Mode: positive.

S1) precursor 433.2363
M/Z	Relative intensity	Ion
335.258	100	C21H35O3+ (H3PO4 lost)
98.982	29
336.262	27
261.223	21	C18H29O+ (C3H9O6P lost)
121.103	16	C9H13+
95.083	9
109.102	6	C8H13+
107.087	6	C8H11+
135.117	5	C10H15+
93.069	5	C7H9+
262.225	5
155.014	4
243.214	4	C18H27+ (C3H11O7P lost)
131.086	4	C10H11+
123.114	4
105.069	3
147.046	3
159.113	3
91.055	3
133.103	3
337.257	3
173.136	3
ID: A weak lead: LPA 18:3, C21H37O7P, [M+H]+. Confidence 0.50. It comes off at 4.9 min.

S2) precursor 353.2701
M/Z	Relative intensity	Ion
261.224	100	C18H29O+ (C3H8O3 lost)
107.085	37	C8H11+
95.084	37	C7H11+
243.211	22	C18H27+ (C3H10O4 lost)
93.069	21	C7H9+
121.101	19	C9H13+
135.119	18	C10H15+
119.085	18	C9H11+
109.101	17	C8H13+
147.116	15	C11H15+
145.104	15
149.135	14	C11H17+
335.259	14	C21H35O3+ (H2O lost)
131.085	14	C10H11+
159.115	13
133.104	12
123.117	11	C9H15+
262.229	9
279.236	9
117.069	8	C9H9+
163.146	8
105.071	8	C8H9+
ID: A weak lead: MG 18:3, C21H36O4, [M+H]+. Confidence 0.55. It comes off at 5.0 min.

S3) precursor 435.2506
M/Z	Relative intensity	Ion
337.273	100	C21H37O3+ (H3PO4 lost)
98.983	35	H4O4P+
263.238	27	C18H31O+ (C3H9O6P lost)
338.276	18
95.084	13
245.230	12
155.009	11	C3H8O5P+
109.100	8	C8H13+
133.099	6
319.254	5
246.229	4
123.119	4
135.118	4
93.068	3
107.084	3
174.110	3
91.053	3
147.124	3
264.250	2
339.281	2
243.213	2
277.245	2
ID: A weak lead: LPA 18:2, C21H39O7P, [M+H]+. A better scan would help confirm this. Confidence 0.66. It comes off at 5.4 min.

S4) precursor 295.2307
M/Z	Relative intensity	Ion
277.218	100	C18H29O2+ (H2O lost)
95.049	79	C6H7O+
105.069	72	C8H9+ (C10H22O3 lost)
107.085	57	C8H11+ (C10H20O3 lost)
93.070	50	C7H9+
165.127	41	C11H17O+ (C7H14O2 lost)
119.086	32	C9H11+ (C9H20O3 lost)
91.053	31	C7H7+
151.114	29	C10H15O+ (C8H16O2 lost)
133.100	28	C10H13+ (C8H18O3 lost)
249.223	27	C17H29O+ (CH2O2 lost)
109.094	26
117.069	22	C9H9+ (C9H22O3 lost)
131.086	22	C10H11+ (C8H20O3 lost)
259.207	21	C18H27O+ (2 H2O lost)
231.210	17	C17H27+ (CH2O2 + H2O lost)
125.096	15	C8H13O+ (C10H18O2 lost)
121.099	15
135.118	13	C10H15+ (C8H16O3 lost)
147.112	10
278.222	10
97.064	9	C6H9O+ (C12H22O2 lost)
ID: Ion formula probably C18H31O3+. Confidence 0.75. It comes off at 5.6 min.
Structure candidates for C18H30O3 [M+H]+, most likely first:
- 21% OPC-8, CCC=CCC1C(=O)CCC1CCCCCCCC(=O)O
- 7% CCC(O)C1CC=CCC=CCCCCCCCC(=O)O1
- 72% not listed

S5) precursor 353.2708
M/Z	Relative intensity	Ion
261.222	100	C18H29O+ (C3H8O3 lost)
95.086	35	C7H11+
93.069	32	C7H9+
107.086	31	C8H11+
262.226	29
121.100	25
109.101	24	C8H13+
91.052	23
135.118	23	C10H15+
105.070	22	C8H9+
119.087	21	C9H11+
131.086	19	C10H11+
145.102	18	C11H13+
335.260	18	C21H35O3+ (H2O lost)
133.102	17	C10H13+
243.213	15	C18H27+ (C3H10O4 lost)
147.117	13	C11H15+
149.131	9	C11H17+
173.135	9	C13H17+ (C8H20O4 lost)
159.118	8	C12H15+ (C9H22O4 lost)
123.113	8
279.228	8
ID: Likely formula C21H36O4 ([M+H]+, ion C21H37O4+). A better scan would help confirm this. Confidence 0.91. It comes off at 5.9 min.

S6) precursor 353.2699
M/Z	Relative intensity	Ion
261.223	100	C18H29O+ (C3H8O3 lost)
107.082	35
93.069	34	C7H9+
243.212	32	C18H27+ (C3H10O4 lost)
121.102	32	C9H13+
135.117	28	C10H15+
95.083	23
109.100	21	C8H13+
149.134	20	C11H17+
335.256	18	C21H35O3+ (H2O lost)
262.227	16
145.105	12
91.053	11	C7H7+
105.071	10	C8H9+
117.068	10
131.088	10
119.090	9
159.116	9	C12H15+ (C9H22O4 lost)
111.087	7
122.107	6
148.092	6
161.131	6
ID: Likely formula C21H36O4 ([M+H]+, ion C21H37O4+). Confidence 0.98. It comes off at 6.0 min.

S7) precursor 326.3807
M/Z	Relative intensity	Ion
326.379	100	precursor
186.223	13	C12H28N+ (C10H20 lost)
187.225	4
ID: Likely Didecyl-dimethylammonium, CCCCCCCCCC[N+](C)(C)CCCCCCCCCC or a close isomer (C22H48N, [M]+). A better scan would help confirm this. Confidence 0.72. It comes off at 6.1 min.
Structure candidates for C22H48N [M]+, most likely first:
- 32% Didecyl-dimethylammonium, CCCCCCCCCC[N+](C)(C)CCCCCCCCCC
- 68% not listed

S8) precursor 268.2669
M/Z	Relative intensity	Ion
226.254	100	C15H32N+ (C2H2O lost)
268.264	19	precursor
227.257	11
97.100	6	C7H13+ (C10H21NO lost)
184.208	3
156.176	3
170.193	2
ID: Likely formula C17H33NO ([M+H]+, ion C17H34NO+). Confidence 0.72. It comes off at 6.4 min.

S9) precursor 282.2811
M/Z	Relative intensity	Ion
240.270	100	C16H34N+ (C2H2O lost)
241.273	20
282.283	17	precursor
156.178	4
97.110	3
95.085	3
170.187	3
114.122	2
ID: Composition C18H36NO+; not identified further. A better scan would help confirm this. Confidence 0.98. It comes off at 6.6 min.
Structure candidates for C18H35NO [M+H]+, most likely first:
- 15% CCCCCCC=CCCCCCCCCNC(C)=O (in silico)
- 85% not listed

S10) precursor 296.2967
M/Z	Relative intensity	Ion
254.286	100	C17H36N+ (C2H2O lost)
255.286	18
296.295	17	precursor
184.202	8
148.156	5
198.226	5
114.125	4
97.100	4
256.288	3
ID: Ion formula probably C19H38NO+. A better scan would help confirm this. Confidence 0.72. It comes off at 7.0 min.
Structure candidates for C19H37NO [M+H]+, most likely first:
- 11% CCCCCCCCC=CCCCCCCCNC(C)=O (in silico)
- 89% not listed

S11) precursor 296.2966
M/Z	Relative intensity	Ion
254.285	100	C17H36N+ (C2H2O lost)
296.294	19	precursor
255.290	13
212.234	4
ID: Ion formula probably C19H38NO+. Confidence 0.73. It comes off at 7.0 min.
Structure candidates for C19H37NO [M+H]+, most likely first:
- 18% CCCCCCCCC=CCCCCCCCNC(C)=O (in silico)
- 82% not listed

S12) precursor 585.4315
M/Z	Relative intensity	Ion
109.101	100	C8H13+
119.086	53	C9H11+
221.153	47	C14H21O2+
157.101	39	C12H13+
133.101	35	C10H13+
105.069	29	C8H9+
145.103	28	C11H13+
209.134	24	C16H17+
131.085	22	C10H11+
159.115	22
223.149	21	C17H19+
197.134	21	C15H17+
211.148	20	C16H19+
183.118	18	C14H15+
107.086	18	C8H11+
173.132	18	C13H17+
121.101	17	C9H13+
143.085	17	C11H11+
171.118	16	C13H15+
376.275	16
147.115	14
95.083	14
ID: Likely formula C40H56O3 ([M+H]+, ion C40H57O3+). Confidence 0.80. It comes off at 7.4 min.
Structure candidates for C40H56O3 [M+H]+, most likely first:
- 24% Antheraxanthin, CC(C=CC=C(C)C=CC1=C(C)CC(O)CC1(C)C)=CC=CC=C(C)C=CC=C(C)C=CC12OC1(C)CC(O)CC2(C)C
- 21% capsanthin, CC(C=CC=C(C)C=CC(=O)C1(C)CC(O)CC1(C)C)=CC=CC=C(C)C=CC=C(C)C=CC1=C(C)CC(O)CC1(C)C
- 4% CC(=O)CCCC(C)(C)C(=O)C=CC(C)=CC=CC(C)=CC=CC=C(C)C=CC=C(C)C=CC12OC1(C)CCCC2(C)C
- 51% not listed

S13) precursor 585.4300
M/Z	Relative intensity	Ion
119.086	100	C9H11+
504.359	86
133.101	80	C10H13+
145.102	74	C11H13+
159.118	73	C12H15+
221.152	71	C14H21O2+
197.133	61	C15H17+
157.102	58	C12H13+
211.148	56	C16H19+
105.071	55	C8H9+
171.115	55	C13H15+
107.085	53	C8H11+
143.085	53	C11H11+
183.117	47	C14H15+
109.101	46	C8H13+
131.086	44	C10H11+
223.148	42	C17H19+
352.243	42
209.135	38	C16H17+
195.116	38	C15H15+
121.100	38	C9H13+
241.193	38	C18H25+
ID: Likely formula C40H56O3 ([M+H]+, ion C40H57O3+). Confidence 0.80. It comes off at 7.7 min.
Structure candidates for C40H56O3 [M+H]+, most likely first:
- 38% Antheraxanthin, CC(C=CC=C(C)C=CC1=C(C)CC(O)CC1(C)C)=CC=CC=C(C)C=CC=C(C)C=CC12OC1(C)CC(O)CC2(C)C
- 11% capsanthin, CC(C=CC=C(C)C=CC(=O)C1(C)CC(O)CC1(C)C)=CC=CC=C(C)C=CC=C(C)C=CC1=C(C)CC(O)CC1(C)C
- 3% CC(C=CC=C(C)C=CC1C(C)=CC(O)CC1(C)C)=CC=CC=C(C)C=CC=C(C)C=CC12OC(CC1(C)C)CC2(C)O (in silico)
- 48% not listed

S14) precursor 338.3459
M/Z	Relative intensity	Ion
338.342	100	precursor
303.304	66	C22H39+ (H2O + NH3 lost)
321.315	55	C22H41O+ (NH3 lost)
95.085	36	C7H11+
107.085	30	C8H11+
296.327	29
100.074	23
93.070	22	C7H9+
121.102	21	C9H13+
97.092	21
111.083	19
135.119	19	C10H15+
114.093	18	C6H12NO+
304.308	17
322.321	16
254.253	15
320.332	12	C22H42N+ (H2O lost)
109.101	11	C8H13+
125.097	10	C8H13O+
297.335	9
247.242	9
153.132	9
ID: A weak lead: FA 22:1 amide, C22H43NO, [M+H]+. Confidence 0.58. It comes off at 8.0 min.

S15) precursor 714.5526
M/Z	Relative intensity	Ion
262.255	100	C18H32N+
263.257	20
280.265	14	C18H34NO+
250.254	11	C17H32N+
516.476	7	C34H62NO2+ (C6H14O7 lost)
251.258	3
272.259	3
534.487	3
517.477	3
281.270	2
504.476	2
518.490	2
ID: A weak lead: HexCer 34:2;O3, C40H75NO9, [M+H]+. Confidence 0.52. It comes off at 8.1 min.

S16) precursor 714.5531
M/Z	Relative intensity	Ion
262.252	100	C18H32N+
263.255	24
280.263	12	C18H34NO+
250.253	11	C17H32N+
516.474	9	C34H62NO2+ (C6H14O7 lost)
517.471	4
518.488	4
281.266	3
245.227	3
534.476	3
272.257	2
504.471	2
264.257	2
ID: A weak lead: HexCer 34:2;O3, C40H75NO9, [M+H]+. Confidence 0.52. It comes off at 8.2 min.

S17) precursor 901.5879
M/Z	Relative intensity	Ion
591.259	100	C35H35N4O5+
623.282	100	C36H39N4O6+
563.263	87	C34H35N4O4+
624.281	39
592.254	37
309.278	34	C20H37O2+
559.229	33	C35H31N2O5+
531.235	33
564.270	31	C36H38NO5+
622.271	22
532.245	20
593.265	15
590.241	14
515.256	13
291.228	12	C14H31N2O4+
503.246	11
485.234	11
565.268	10
504.257	10	C34H34NO3+
459.227	9
310.282	9
179.116	8	C5H15N4O3+
ID: Ion formula probably C56H77N4O6+. A better scan would help confirm this. Confidence 0.73. It comes off at 9.2 min.
Structure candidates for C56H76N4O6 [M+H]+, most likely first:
- 12% C=CC1=C(C)C2=NC1=CC1=NC(=CC3=C(C)C4=C(O)C(OC)(C(=O)OC)C(=C5NC(=C2)C(C)C5CCC(=O)OCC=C(C)CCCC(C)CCCC(C)CCCC(C)C)C4=N3)C(CC)=C1C
- 88% not listed

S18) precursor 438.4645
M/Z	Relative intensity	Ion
438.469	100	precursor
368.389	15	C24H50NO+ (C5H10 lost)
436.250	2
369.386	2
ID: Ion formula probably C29H60NO+. Confidence 0.80. It comes off at 10.1 min.
Structure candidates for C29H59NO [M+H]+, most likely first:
- 23% N-pentyltetracosanamide, CCCCCCCCCCCCCCCCCCCCCCCC(=O)NCCCCC
- 77% not listed

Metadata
Listed for the study as a whole: Solanum lycopersicum, Capsicum annuum, Solanum umbelliferum
MS platform: micrOTOF-Q II
Material: fruit
Extract: ethyl acetate:methanol:water 2:2:1
Title: 3D Nightshades MTQ
